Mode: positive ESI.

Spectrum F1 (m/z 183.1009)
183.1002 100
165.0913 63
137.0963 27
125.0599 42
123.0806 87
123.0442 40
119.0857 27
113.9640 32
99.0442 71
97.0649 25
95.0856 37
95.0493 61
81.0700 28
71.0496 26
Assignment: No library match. Formula: undetermined. Mass differences fit H2O to 165.0913, CH2O2 to 137.0963, CH2O2 + H2O to 119.0857. By mass alone: 165.0913 C10H13O2+, 137.0963 C9H13O+, 125.0599 C7H9O2+, 123.0442 C7H7O2+, 119.0857 C9H11+, 99.0442 C5H7O2+, 97.0649 C6H9O+, 95.0856 C7H11+, 95.0493 C6H7O+, 81.0700 C6H9+, 71.0496 C4H7O+. RT 0.9 min.

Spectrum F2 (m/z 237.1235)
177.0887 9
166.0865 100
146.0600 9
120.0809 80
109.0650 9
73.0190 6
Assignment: Tentatively Ala-phe, CC(N)C(=O)NC(Cc1ccccc1)C(=O)O or a related isomer (C12H16N2O3, [M+H]+). Estimated probability 0.52. RT 1.0 min.
Peaks: 166.0865: C9H12NO2+ | 146.0600: C9H8NO+ | 120.0809: C8H10N+ | 109.0650: C7H9O+
Candidates for C12H16N2O3 [M+H]+, with the chance of each: Ala-phe, CC(N)C(=O)NC(Cc1ccccc1)C(=O)O: 13% | something else: 87%

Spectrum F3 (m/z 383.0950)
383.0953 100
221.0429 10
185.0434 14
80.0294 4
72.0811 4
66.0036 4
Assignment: Best ion formula, uncertain: C15H20NaO10+. A better scan would help confirm this. RT 1.0 min.

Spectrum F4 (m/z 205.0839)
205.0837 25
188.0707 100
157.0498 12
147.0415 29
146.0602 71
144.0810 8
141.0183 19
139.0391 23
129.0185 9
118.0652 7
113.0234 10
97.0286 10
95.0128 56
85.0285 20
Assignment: Ion formula C10H14NaO3+; adduct and structure open. This ion alone may not settle the call. Much of the strong signal is not assigned to this ion. RT 1.1 min.

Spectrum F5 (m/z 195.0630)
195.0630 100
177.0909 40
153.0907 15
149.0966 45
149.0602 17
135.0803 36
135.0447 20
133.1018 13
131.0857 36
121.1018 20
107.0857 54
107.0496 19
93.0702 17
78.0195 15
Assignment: Best ion formula, uncertain: C8H12NaO4+. RT 1.1 min.

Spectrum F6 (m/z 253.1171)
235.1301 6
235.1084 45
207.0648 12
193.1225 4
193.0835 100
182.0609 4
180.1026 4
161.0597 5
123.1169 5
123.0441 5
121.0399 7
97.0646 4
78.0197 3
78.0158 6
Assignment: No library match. Formula: undetermined. By mass alone: 123.1169 C9H15+, 123.0441 C7H7O2+. RT 1.1 min.

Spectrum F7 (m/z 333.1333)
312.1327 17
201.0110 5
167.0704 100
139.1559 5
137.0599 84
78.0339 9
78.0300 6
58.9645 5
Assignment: Best ion formula, uncertain: C18H21O6+. Estimated probability 0.74. RT 1.5 min.
Peaks: 167.0704: C9H11O3+ | 137.0599: C8H9O2+

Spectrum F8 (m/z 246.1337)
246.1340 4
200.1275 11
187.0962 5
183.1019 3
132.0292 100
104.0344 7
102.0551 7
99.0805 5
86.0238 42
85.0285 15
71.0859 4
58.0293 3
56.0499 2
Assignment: C11H20NO5+; most likely C11H19NO5 as [M+H]+. No structure assigned. Estimated probability 0.85. RT 1.7 min.
Peaks: 246.1340: precursor | 200.1275: C10H18NO3+ | 187.0962: C9H15O4+ | 132.0292: C4H6NO4+ | 104.0344: C3H6NO3+ | 102.0551: C4H8NO2+ | 99.0805: C6H11O+ | 86.0238: C3H4NO2+ | 85.0285: C4H5O2+ | 71.0859: C5H11+
Candidates for C11H19NO5 [M+H]+, with the chance of each: CCCCCC(=O)CC(NCC(=O)O)C(=O)O (in silico): 12% | something else: 88%

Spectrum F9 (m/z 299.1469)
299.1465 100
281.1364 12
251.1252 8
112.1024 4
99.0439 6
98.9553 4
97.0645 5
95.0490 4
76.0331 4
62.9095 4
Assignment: Best ion formula, uncertain: C13H24NaO6+. Estimated probability 0.51. RT 1.7 min.
Peaks: 299.1465: precursor | 281.1364: C13H22NaO5+ | 251.1252: C12H20NaO4+ | 99.0439: C5H7O2+ | 97.0645: C6H9O+ | 95.0490: C6H7O+

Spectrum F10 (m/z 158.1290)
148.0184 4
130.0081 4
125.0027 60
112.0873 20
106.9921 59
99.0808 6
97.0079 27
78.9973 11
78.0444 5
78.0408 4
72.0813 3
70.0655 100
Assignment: Best ion formula, uncertain: C7H16N3O+. Much of the strong signal is not assigned to this ion. RT 1.7 min.

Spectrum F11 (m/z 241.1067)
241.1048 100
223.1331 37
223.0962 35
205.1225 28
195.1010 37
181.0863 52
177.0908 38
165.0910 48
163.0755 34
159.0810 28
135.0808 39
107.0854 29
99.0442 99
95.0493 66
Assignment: Best ion formula, uncertain: C12H17O5+. A better scan would help confirm this. Estimated probability 0.58. RT 1.8 min.
Peaks: 241.1048: precursor | 223.0962: C12H15O4+ | 195.1010: C11H15O3+ | 181.0863: C10H13O3+ | 177.0908: C11H13O2+ | 165.0910: C10H13O2+ | 163.0755: C10H11O2+ | 159.0810: C11H11O+ | 135.0808: C9H11O+ | 107.0854: C8H11+ | 99.0442: C5H7O2+ | 95.0493: C6H7O+

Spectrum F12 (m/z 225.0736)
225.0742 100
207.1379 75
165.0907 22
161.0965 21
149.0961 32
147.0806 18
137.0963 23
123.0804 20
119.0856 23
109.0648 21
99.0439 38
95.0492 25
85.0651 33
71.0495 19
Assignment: C9H14NaO5+; most likely C9H14O5 as [M+Na]+. No structure assigned. Estimated probability 0.76. RT 1.8 min.
Peaks: 225.0742: precursor | 109.0648: C7H9O+ | 99.0439: C5H7O2+ | 95.0492: C6H7O+ | 85.0651: C5H9O+ | 71.0495: C4H7O+

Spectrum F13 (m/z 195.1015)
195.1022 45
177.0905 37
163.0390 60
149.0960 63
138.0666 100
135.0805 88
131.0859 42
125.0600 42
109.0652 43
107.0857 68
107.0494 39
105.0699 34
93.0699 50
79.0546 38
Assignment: C11H15O3+; most likely C11H14O3 as [M+H]+. No structure assigned. Estimated probability 0.72. RT 1.9 min.
Peaks: 195.1022: precursor | 177.0905: C11H13O2+ | 149.0960: C10H13O+ | 135.0805: C9H11O+ | 131.0859: C10H11+ | 125.0600: C7H9O2+ | 109.0652: C7H9O+ | 107.0857: C8H11+ | 107.0494: C7H7O+ | 105.0699: C8H9+ | 93.0699: C7H9+ | 79.0546: C6H7+

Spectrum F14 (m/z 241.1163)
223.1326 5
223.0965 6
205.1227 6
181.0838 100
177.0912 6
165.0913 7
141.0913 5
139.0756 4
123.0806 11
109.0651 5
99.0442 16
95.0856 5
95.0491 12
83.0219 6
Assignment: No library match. Formula: undetermined. By mass alone: 141.0913 C8H13O2+, 99.0442 C5H7O2+, 95.0491 C6H7O+. RT 1.9 min.

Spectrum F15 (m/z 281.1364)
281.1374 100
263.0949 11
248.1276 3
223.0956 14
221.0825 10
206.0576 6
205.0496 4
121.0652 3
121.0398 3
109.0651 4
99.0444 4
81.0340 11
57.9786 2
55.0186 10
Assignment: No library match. Formula: undetermined. By mass alone: 109.0651 C7H9O+, 99.0444 C5H7O2+, 81.0340 C5H5O+. RT 2.0 min.

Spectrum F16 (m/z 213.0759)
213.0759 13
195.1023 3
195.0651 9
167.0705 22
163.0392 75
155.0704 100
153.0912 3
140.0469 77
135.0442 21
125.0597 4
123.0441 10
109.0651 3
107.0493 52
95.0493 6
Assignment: Likely Danielone, COc1cc(C(=O)CO)cc(OC)c1O (C10H12O5, [M+H]+). Class: Organooxygen compounds. Estimated probability 0.75. RT 2.0 min.
Peaks: 213.0759: precursor | 195.0651: C10H11O4+ | 167.0705: C9H11O3+ | 163.0392: C9H7O3+ | 155.0704: C8H11O3+ from *c1cc(OC)c(O)c(OC)c1 | 140.0469: C7H8O3+• | 135.0442: C8H7O2+ methylenedioxybenzyl or methoxybenzoyl | 125.0597: C7H9O2+ | 123.0441: C7H7O2+ | 107.0493: C7H7O+ | 95.0493: C6H7O+
Candidates for C10H12O5 [M+H]+, with the chance of each: Danielone, COc1cc(C(=O)CO)cc(OC)c1O: 75% | something else: 25%

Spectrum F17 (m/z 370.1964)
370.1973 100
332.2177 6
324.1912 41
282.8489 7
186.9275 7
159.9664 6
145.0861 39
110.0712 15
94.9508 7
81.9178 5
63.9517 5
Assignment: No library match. Formula: undetermined. Mass differences fit CH2O2 to 324.1912. By mass alone: 145.0861 C7H13O3+, 110.0712 C5H8N3+. Possible markers: 110.0712 (histidine immonium). RT 2.1 min.

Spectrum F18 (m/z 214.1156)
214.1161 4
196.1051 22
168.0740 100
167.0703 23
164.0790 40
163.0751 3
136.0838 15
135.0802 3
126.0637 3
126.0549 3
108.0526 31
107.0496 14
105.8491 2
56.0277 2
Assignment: Ion formula C11H17O4+; adduct and structure open. What was isolated is the M+1 isotope of that ion. RT 2.1 min.

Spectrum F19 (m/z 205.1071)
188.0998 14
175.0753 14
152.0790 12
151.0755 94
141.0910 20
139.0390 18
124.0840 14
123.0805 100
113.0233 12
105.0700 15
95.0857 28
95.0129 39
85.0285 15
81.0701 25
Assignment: C9H17O5+; most likely C9H16O5 as [M+H]+. No structure assigned. A better scan would help confirm this. Estimated probability 0.92. RT 2.1 min.
Peaks: 151.0755: C9H11O2+ | 141.0910: C8H13O2+ | 139.0390: C7H7O3+ | 105.0700: C8H9+ | 95.0857: C7H11+ | 95.0129: C5H3O2+ | 85.0285: C4H5O2+ | 81.0701: C6H9+

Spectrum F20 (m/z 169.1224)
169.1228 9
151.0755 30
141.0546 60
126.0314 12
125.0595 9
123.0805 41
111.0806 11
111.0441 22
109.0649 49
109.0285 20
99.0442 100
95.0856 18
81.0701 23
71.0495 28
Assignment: C10H17O2+; most likely C10H16O2 as [M+H]+. No structure assigned. Estimated probability 0.84. RT 2.2 min.
Peaks: 169.1228: precursor | 125.0595: C7H9O2+ | 111.0806: C7H11O+ | 111.0441: C6H7O2+ | 109.0649: C7H9O+ | 99.0442: C5H7O2+ | 95.0856: C7H11+ | 81.0701: C6H9+ | 71.0495: C4H7O+

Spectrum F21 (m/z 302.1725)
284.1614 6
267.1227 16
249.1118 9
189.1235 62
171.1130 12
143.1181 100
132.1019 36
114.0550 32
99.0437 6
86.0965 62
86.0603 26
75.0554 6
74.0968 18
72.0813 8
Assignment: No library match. Formula: undetermined. By mass alone: 171.1130 C8H15N2O2+, 143.1181 C7H15N2O+, 132.1019 C6H14NO2+, 114.0550 C5H8NO2+, 99.0437 C5H7O2+, 86.0965 C5H12N+, 86.0603 C4H8NO+, 75.0554 C2H7N2O+, 74.0968 C4H12N+, 72.0813 C4H10N+. Possible markers: 86.0965 (leucine or isoleucine immonium). RT 2.2 min.

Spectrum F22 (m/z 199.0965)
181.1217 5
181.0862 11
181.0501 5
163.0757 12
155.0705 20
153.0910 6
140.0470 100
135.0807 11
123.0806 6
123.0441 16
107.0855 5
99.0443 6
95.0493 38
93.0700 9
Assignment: C10H15O4+; most likely C10H14O4 as [M+H]+. No structure assigned. A better scan would help confirm this. Estimated probability 0.80. RT 2.2 min.
Peaks: 181.0862: C10H13O3+ | 163.0757: C10H11O2+ | 155.0705: C8H11O3+ | 153.0910: C9H13O2+ | 140.0470: C7H8O3+• | 135.0807: C9H11O+ | 123.0441: C7H7O2+ | 107.0855: C8H11+ | 99.0443: C5H7O2+ | 95.0493: C6H7O+ | 93.0700: C7H9+

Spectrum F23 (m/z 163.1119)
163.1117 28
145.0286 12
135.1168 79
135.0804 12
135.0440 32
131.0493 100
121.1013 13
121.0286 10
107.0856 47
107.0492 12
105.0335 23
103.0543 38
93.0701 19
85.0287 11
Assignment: Ion formula C11H15O+; adduct and structure open. Estimated probability 1.00. RT 2.3 min.
Peaks: 163.1117: precursor | 135.1168: C10H15+ | 135.0804: C9H11O+ | 121.1013: C9H13+ | 107.0856: C8H11+ | 107.0492: C7H7O+ | 105.0335: C7H5O+ | 103.0543: C8H7+ | 93.0701: C7H9+
Candidates for C11H16O2 [M+H-H2O]+, with the chance of each: Dihydroactinidiolide, CC1(C)CCCC2(C)OC(=O)C=C12: 4% | 3-hydroxy-3,7-dimethyl-2,3a,4,7a-tetrahydro-1H-inden-5-one, CC1=CC(=O)CC2C1CCC2(C)O: 4% | CCC(O)C=CC=CC=CC(C)=O (in silico): 3% | something else: 89%

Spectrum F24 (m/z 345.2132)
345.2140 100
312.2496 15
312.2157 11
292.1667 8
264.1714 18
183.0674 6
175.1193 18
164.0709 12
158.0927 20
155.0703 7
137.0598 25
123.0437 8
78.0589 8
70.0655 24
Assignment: C15H29N4O5+; most likely C15H28N4O5 as [M+H]+. No structure assigned. Class: Carboxylic acids and derivatives. A better scan would help confirm this. Estimated probability 0.84. RT 2.3 min.
Peaks: 345.2140: precursor | 292.1667: C15H22N3O3+ | 264.1714: C14H22N3O2+ | 183.0674: C10H7N4+ | 175.1193: C6H15N4O2+ | 164.0709: C9H10NO2+ | 158.0927: C6H12N3O2+ | 155.0703: C8H11O3+ | 137.0598: C8H9O2+ | 123.0437: C7H7O2+ | 70.0655: C4H8N+
Candidates for C15H28N4O5 [M+H]+, with the chance of each: N=C(N)NCCCC(NC(=O)CCCCCCCC(=O)O)C(=O)O (in silico): 15% | something else: 85%

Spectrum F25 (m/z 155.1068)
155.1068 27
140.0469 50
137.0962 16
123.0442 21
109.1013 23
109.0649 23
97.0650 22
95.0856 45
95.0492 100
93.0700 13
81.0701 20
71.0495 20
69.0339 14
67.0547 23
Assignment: C9H15O2+; most likely C9H14O2 as [M+H]+. No structure assigned. Estimated probability 0.83. RT 2.3 min.
Peaks: 155.1068: precursor | 137.0962: C9H13O+ | 109.1013: C8H13+ | 109.0649: C7H9O+ | 97.0650: C6H9O+ | 95.0856: C7H11+ | 95.0492: C6H7O+ | 93.0700: C7H9+ | 81.0701: C6H9+ | 71.0495: C4H7O+ | 69.0339: C4H5O+ | 67.0547: C5H7+

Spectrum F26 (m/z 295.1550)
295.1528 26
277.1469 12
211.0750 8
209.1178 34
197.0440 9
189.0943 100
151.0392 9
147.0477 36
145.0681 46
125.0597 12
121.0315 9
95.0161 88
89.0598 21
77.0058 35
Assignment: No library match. Formula: undetermined. By mass alone: 125.0597 C7H9O2+, 89.0598 C4H9O2+. Possible markers: 89.0598 (polyethylene glycol unit). RT 2.3 min.

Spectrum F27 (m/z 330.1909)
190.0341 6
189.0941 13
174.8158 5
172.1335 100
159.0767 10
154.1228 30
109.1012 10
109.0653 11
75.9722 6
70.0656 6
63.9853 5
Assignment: [M+H]+ of C16H27NO6; best candidate, uncertain: Gabapentin enacarbil, CC(OC(=O)NCC1(CC(=O)O)CCCCC1)OC(=O)C(C)C. Estimated probability 0.66. RT 2.3 min.
Peaks: 190.0341: C6H8NO6+ | 172.1335: C9H18NO2+ | 154.1228: C9H16NO+ | 109.1012: C8H13+ | 109.0653: C7H9O+ | 70.0656: C4H8N+
Candidates for C16H27NO6 [M+H]+, with the chance of each: Gabapentin enacarbil, CC(OC(=O)NCC1(CC(=O)O)CCCCC1)OC(=O)C(C)C: 66% | something else: 34%

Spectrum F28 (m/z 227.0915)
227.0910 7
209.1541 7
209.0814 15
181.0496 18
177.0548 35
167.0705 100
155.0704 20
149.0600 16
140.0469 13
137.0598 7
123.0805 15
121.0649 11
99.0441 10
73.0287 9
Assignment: C11H15O5+; most likely C11H14O5 as [M+H]+. No structure assigned. A better scan would help confirm this. Estimated probability 0.92. RT 2.3 min.
Peaks: 227.0910: precursor | 209.0814: C11H13O4+ | 181.0496: C9H9O4+ | 177.0548: C10H9O3+ | 167.0705: C9H11O3+ | 155.0704: C8H11O3+ | 149.0600: C9H9O2+ | 140.0469: C7H8O3+• | 137.0598: C8H9O2+ | 121.0649: C8H9O+ | 99.0441: C5H7O2+ | 73.0287: C3H5O2+

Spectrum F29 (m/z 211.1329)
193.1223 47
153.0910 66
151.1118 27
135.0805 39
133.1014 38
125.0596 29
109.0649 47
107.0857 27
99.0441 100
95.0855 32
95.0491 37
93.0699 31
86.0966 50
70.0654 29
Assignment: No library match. Formula: undetermined. Mass differences fit H2O to 193.1223, C2H4O2 to 151.1118. By mass alone: 151.1118 C10H15O+, 135.0805 C9H11O+, 133.1014 C10H13+, 125.0596 C7H9O2+, 109.0649 C7H9O+, 107.0857 C8H11+, 99.0441 C5H7O2+, 95.0855 C7H11+, 95.0491 C6H7O+, 93.0699 C7H9+, 86.0966 C5H12N+. Possible markers: 86.0966 (leucine or isoleucine immonium). RT 2.4 min.

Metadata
Source: Homo sapiens
Acquired on: Q Exactive
Material: skin swab
Dataset: Pharm vs Control Skin study
Repository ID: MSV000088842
